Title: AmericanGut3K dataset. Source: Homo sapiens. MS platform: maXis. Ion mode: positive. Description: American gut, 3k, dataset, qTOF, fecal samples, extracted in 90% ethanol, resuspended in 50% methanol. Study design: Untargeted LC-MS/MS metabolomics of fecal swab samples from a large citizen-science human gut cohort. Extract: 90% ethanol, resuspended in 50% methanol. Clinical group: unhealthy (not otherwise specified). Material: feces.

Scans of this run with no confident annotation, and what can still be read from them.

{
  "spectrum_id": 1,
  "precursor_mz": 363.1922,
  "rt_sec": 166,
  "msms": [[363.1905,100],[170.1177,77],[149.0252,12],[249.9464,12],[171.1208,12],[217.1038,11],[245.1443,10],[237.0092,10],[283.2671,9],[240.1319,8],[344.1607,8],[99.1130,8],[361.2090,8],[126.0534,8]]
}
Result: Ion formula probably C19H27N2O5+. A better scan would help confirm this.

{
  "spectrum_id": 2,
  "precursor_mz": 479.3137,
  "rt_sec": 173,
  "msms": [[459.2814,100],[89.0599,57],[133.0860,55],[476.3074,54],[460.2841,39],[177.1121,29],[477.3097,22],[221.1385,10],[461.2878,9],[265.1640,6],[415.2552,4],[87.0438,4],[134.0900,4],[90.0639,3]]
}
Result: Small ions: 89.0599 C4H9O2+. Possible markers: 89.0599 (polyethylene glycol unit). No confident formula. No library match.

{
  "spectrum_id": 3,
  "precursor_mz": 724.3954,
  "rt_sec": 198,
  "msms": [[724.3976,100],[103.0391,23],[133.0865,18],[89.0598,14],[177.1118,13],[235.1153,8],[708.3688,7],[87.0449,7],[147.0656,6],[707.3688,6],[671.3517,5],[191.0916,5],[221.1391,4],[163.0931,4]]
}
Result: Mass differences fit NH3 to 707.3688. Small ions: 103.0391 C4H7O3+, 89.0598 C4H9O2+. Possible markers: 89.0598 (polyethylene glycol unit). No confident formula. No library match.

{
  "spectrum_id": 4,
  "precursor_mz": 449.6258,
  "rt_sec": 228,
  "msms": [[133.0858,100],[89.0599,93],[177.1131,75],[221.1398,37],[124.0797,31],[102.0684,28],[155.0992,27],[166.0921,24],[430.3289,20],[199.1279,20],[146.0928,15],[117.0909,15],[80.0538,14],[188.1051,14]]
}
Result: Small ions: 89.0599 C4H9O2+. Possible markers: 89.0599 (polyethylene glycol unit). No confident formula. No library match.

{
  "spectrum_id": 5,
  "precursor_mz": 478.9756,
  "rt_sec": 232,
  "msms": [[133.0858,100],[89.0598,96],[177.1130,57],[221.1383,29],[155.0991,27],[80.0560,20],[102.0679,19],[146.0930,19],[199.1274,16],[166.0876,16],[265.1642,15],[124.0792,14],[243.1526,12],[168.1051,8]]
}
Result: Small ions: 89.0598 C4H9O2+. Possible markers: 89.0598 (polyethylene glycol unit). No confident formula. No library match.

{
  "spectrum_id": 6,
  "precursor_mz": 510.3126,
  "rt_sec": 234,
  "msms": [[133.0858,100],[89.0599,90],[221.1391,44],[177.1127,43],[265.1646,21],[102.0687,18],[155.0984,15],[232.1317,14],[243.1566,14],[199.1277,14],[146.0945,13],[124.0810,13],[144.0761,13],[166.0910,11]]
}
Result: Small ions: 144.0761 C5H10N3O2+, 89.0599 C4H9O2+. Possible markers: 89.0599 (polyethylene glycol unit). No confident formula. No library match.

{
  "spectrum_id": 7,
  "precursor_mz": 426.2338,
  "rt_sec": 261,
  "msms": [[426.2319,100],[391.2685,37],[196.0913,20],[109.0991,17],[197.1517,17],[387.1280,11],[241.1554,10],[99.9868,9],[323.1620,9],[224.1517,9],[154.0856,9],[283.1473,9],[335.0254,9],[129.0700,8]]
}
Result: Small ions: 129.0700 C10H9+. No confident formula. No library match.

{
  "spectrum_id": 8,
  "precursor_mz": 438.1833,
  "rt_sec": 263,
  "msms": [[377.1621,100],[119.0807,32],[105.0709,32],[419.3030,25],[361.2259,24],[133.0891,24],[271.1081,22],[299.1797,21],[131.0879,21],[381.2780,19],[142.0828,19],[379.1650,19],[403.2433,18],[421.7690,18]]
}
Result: No confident formula. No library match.
